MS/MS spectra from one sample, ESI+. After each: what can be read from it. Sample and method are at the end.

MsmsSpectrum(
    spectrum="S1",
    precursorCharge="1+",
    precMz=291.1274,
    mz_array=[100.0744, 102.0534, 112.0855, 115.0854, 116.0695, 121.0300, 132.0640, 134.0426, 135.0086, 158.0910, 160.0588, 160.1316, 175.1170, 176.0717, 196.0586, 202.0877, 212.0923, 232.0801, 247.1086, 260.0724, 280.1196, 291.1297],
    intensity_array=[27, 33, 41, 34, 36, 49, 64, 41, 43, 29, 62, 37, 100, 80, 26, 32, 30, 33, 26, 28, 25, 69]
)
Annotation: Small ions: 158.0910 C6H12N3O2+, 132.0640 C5H10NO3+, 116.0695 C5H10NO2+, 115.0854 C5H11N2O+, 112.0855 C5H10N3+, 102.0534 C4H8NO2+. Elutes at 950 s. Collision energy 21.

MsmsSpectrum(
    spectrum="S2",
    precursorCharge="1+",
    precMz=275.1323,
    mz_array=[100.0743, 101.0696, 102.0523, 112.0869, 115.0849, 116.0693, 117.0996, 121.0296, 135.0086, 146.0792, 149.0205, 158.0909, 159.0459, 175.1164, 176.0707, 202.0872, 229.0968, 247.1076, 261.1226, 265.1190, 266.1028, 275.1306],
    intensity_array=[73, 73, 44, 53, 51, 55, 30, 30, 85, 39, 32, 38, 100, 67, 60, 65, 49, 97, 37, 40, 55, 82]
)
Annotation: Small ions: 158.0909 C6H12N3O2+, 146.0792 C6H12NO3+, 116.0693 C5H10NO2+, 115.0849 C5H11N2O+, 101.0696 C4H9N2O+. Elutes at 957 s. Collision energy 20.

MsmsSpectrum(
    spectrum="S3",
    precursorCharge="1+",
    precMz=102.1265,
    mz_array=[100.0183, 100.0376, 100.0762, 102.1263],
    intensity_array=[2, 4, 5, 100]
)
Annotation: Ion formula probably C6H16N+. May be an in-source fragment. Elutes at 957 s. Collision energy 6.

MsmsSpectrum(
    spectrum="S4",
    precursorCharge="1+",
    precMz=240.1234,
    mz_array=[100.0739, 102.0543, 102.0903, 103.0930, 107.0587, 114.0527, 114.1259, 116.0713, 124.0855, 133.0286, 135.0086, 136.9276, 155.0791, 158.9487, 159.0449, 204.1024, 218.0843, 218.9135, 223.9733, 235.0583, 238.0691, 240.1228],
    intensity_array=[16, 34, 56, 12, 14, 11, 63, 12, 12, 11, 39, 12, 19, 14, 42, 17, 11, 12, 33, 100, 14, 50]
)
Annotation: Neutral losses: 2 H2O to 204.1024. Small ions: 124.0855 C6H10N3+, 114.1259 C7H16N+, 107.0587 C6H7N2+, 102.0543 C4H8NO2+. Elutes at 975 s. Collision energy 17.

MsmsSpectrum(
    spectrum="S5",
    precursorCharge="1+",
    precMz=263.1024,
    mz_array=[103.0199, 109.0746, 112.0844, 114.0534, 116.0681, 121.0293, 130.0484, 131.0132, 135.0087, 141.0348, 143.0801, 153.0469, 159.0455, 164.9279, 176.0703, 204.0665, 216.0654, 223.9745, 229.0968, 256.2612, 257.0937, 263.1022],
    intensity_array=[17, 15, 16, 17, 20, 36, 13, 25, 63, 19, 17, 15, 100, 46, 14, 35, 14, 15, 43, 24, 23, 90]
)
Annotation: Small ions: 143.0801 C6H11N2O2+, 130.0484 C5H8NO3+, 114.0534 C5H8NO2+, 109.0746 C6H9N2+. Elutes at 977 s. Collision energy 19.

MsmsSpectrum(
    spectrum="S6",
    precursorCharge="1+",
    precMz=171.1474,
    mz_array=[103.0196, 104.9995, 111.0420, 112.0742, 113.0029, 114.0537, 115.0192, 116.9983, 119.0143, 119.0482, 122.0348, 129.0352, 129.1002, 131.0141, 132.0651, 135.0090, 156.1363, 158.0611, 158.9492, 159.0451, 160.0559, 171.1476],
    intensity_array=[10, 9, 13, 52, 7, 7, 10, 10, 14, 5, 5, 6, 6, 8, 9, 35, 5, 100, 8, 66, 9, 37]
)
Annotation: Neutral losses: C3H9N to 112.0742. Elutes at 977 s. Collision energy 11.

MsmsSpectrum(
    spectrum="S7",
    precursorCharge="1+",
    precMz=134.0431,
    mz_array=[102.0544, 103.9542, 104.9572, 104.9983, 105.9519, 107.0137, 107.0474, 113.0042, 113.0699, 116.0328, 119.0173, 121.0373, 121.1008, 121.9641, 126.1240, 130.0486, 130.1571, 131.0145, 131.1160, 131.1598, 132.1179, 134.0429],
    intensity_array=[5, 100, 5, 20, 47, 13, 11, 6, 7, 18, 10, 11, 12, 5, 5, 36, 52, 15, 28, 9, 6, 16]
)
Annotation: Neutral losses: H2O to 116.0328. Small ions: 116.0328 C4H6NO3+, 102.0544 C4H8NO2+. Elutes at 978 s. Collision energy 8.

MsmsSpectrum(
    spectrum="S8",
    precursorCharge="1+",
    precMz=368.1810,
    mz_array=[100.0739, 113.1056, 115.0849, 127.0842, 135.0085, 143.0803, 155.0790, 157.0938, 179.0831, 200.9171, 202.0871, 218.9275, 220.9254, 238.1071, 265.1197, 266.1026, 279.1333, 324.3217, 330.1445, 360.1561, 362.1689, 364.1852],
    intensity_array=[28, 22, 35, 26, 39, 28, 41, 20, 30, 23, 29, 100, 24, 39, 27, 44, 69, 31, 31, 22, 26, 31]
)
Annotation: Small ions: 143.0803 C6H11N2O2+, 115.0849 C5H11N2O+, 113.1056 C6H13N2+. Elutes at 986 s. Collision energy 27.

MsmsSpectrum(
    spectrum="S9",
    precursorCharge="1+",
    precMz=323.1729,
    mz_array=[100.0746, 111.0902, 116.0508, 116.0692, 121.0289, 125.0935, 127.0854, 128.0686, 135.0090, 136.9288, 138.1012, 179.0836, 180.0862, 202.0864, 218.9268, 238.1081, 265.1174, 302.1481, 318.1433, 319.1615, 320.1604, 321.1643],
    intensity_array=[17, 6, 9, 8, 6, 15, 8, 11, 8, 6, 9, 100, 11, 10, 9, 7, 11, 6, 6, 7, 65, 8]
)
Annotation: Small ions: 138.1012 C7H12N3+, 116.0692 C5H10NO2+, 111.0902 C6H11N2+. Elutes at 994 s. Collision energy 23.

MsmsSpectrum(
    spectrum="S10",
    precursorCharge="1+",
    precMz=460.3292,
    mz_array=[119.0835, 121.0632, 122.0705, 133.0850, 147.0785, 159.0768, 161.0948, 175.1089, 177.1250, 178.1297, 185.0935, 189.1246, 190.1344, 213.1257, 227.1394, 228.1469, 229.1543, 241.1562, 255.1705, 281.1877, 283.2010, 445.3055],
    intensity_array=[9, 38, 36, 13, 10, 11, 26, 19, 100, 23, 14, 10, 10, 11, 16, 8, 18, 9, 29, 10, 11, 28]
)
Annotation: Candidate ion formulas, none certain: C30H42N3O+ (score 0.64, explains 87%). The first would be C30H41N3O as [M+H]+. If C30H42N3O+: peaks explained: 281.1877 C20H25O+, 241.1562 C17H21O+, 228.1469 C14H18N3+, 213.1257 C15H17O+, 177.1250 C12H17O+, 161.0948 C11H13O+, 147.0785 C10H11O+, 122.0705 C6H8N3+, 121.0632 C8H9O+. Elutes at 998 s. Collision energy 34.

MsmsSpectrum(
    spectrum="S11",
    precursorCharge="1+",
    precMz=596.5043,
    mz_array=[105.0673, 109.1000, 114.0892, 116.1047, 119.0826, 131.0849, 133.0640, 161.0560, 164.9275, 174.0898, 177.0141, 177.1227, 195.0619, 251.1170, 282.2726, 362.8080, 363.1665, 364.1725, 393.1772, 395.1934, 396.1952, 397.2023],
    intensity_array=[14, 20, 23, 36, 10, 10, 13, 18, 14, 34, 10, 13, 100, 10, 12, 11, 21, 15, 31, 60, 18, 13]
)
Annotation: Small ions: 131.0849 C10H11+, 109.1000 C8H13+. Elutes at 1003 s. Collision energy 45.

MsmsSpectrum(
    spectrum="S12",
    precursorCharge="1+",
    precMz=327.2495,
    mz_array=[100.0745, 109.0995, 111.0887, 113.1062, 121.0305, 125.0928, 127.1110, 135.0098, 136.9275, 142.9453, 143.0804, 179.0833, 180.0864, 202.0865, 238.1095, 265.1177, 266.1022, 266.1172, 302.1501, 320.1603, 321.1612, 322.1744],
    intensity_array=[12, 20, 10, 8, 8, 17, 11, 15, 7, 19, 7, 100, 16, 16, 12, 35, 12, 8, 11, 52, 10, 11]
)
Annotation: Small ions: 127.1110 C8H15O+, 113.1062 C6H13N2+, 109.0995 C8H13+. Elutes at 1006 s. Collision energy 24.

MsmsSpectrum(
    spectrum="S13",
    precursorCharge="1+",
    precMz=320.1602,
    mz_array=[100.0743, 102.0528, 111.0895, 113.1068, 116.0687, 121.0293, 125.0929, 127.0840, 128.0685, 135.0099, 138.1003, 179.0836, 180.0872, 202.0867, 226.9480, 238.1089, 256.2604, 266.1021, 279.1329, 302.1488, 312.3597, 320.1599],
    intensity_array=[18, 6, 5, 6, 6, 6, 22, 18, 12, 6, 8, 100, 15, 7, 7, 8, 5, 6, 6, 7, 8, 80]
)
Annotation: Small ions: 116.0687 C5H10NO2+, 113.1068 C6H13N2+. Elutes at 1011 s. Collision energy 23.

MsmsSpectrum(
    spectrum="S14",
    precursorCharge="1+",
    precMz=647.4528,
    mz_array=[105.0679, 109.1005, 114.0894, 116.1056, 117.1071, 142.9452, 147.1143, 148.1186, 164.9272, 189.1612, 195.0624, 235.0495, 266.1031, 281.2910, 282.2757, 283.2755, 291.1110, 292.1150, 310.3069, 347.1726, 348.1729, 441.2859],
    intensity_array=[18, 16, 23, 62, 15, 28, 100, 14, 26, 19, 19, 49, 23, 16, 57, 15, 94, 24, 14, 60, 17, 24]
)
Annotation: Small ions: 109.1005 C8H13+. Elutes at 1026 s. Collision energy 49.

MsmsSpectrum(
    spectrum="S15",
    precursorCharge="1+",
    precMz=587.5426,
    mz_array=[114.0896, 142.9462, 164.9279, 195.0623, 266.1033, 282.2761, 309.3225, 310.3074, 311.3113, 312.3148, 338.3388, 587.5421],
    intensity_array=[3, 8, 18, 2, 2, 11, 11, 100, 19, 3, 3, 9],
    assignment=["", "", "", "", "", "C18H36NO+", "C20H41N2+", "C20H40NO+", "", "", "", "precursor"]
)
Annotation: [M+Na]+ of C36H72N2O2; a weak lead is N-[2-(hexadecanoylamino)ethyl]octadecanamide, CCCCCCCCCCCCCCCCCC(=O)NCCNC(=O)CCCCCCCCCCCCCCC or something close to it. This ion alone may not settle the call. Elutes at 1027 s. Collision energy 45.

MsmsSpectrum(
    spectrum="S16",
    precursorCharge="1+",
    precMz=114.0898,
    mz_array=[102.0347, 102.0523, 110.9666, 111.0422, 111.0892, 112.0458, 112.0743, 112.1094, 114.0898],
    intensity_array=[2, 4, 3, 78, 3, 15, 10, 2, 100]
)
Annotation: Ion formula probably C6H12NO+. May be an in-source fragment. Elutes at 1027 s. Collision energy 7.

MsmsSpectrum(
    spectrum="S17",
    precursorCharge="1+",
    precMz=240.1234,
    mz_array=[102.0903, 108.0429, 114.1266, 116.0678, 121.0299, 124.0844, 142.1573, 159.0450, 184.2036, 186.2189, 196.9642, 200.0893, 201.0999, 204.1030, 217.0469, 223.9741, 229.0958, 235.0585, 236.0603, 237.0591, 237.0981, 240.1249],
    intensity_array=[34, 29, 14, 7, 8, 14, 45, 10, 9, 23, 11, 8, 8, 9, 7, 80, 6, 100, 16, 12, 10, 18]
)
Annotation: Small ions: 142.1573 C9H20N+, 114.1266 C7H16N+. Elutes at 1029 s. Collision energy 17.

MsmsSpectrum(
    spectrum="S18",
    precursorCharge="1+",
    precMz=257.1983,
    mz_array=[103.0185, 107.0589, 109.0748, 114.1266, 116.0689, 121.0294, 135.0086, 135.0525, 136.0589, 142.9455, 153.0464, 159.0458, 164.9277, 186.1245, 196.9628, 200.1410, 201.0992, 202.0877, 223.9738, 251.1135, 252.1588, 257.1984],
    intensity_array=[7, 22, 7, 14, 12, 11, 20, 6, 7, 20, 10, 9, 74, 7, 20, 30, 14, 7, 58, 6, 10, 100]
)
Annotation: Small ions: 114.1266 C7H16N+, 109.0748 C6H9N2+, 107.0589 C6H7N2+. Elutes at 1036 s. Collision energy 18.

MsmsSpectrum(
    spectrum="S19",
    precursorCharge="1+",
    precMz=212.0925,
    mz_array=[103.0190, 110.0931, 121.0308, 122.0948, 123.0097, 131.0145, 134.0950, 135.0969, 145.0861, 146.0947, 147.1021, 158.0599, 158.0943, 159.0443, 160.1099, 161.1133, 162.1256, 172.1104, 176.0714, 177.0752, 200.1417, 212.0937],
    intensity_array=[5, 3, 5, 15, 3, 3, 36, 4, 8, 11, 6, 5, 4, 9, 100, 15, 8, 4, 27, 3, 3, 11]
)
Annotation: Neutral losses: 2 H2O to 176.0714. Small ions: 146.0947 C10H12N+, 134.0950 C9H12N+, 122.0948 C8H12N+. Elutes at 1039 s. Collision energy 14.5.

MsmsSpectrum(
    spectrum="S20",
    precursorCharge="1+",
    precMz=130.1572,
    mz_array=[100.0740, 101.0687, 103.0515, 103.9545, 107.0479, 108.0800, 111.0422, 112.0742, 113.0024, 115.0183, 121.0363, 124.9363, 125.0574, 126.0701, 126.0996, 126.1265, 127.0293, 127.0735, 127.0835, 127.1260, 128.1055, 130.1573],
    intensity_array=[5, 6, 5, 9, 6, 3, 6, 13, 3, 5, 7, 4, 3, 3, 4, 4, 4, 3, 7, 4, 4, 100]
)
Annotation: No confident match or formula. Elutes at 1052 s. Collision energy 8.

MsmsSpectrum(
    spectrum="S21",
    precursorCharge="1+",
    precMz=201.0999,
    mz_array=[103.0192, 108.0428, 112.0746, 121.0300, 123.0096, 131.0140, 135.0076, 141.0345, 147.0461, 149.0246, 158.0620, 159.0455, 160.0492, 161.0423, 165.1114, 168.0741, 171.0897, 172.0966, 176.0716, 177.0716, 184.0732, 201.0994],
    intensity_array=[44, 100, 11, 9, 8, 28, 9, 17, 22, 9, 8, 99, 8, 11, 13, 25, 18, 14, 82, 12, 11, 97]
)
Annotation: Ion formula probably C12H13N2O+. The call may need more than this one scan. Elutes at 1059 s. Collision energy 14.

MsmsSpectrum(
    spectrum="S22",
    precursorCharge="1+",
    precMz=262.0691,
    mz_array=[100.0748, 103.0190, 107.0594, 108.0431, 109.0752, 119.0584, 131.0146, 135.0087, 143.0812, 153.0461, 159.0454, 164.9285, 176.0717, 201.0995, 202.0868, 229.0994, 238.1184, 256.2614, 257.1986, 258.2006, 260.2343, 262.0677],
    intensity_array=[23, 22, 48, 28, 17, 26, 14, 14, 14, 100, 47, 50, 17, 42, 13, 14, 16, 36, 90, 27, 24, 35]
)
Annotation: Small ions: 109.0752 C6H9N2+, 107.0594 C6H7N2+. Elutes at 1061 s. Collision energy 18.5.

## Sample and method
Species: Homo sapiens
Instrument: Agilent 6550 QTOF
Sample metadata: material: follicular fluid; method: HILIC positive mode; fertility status: Control; sample source: Follicular fluid
Title: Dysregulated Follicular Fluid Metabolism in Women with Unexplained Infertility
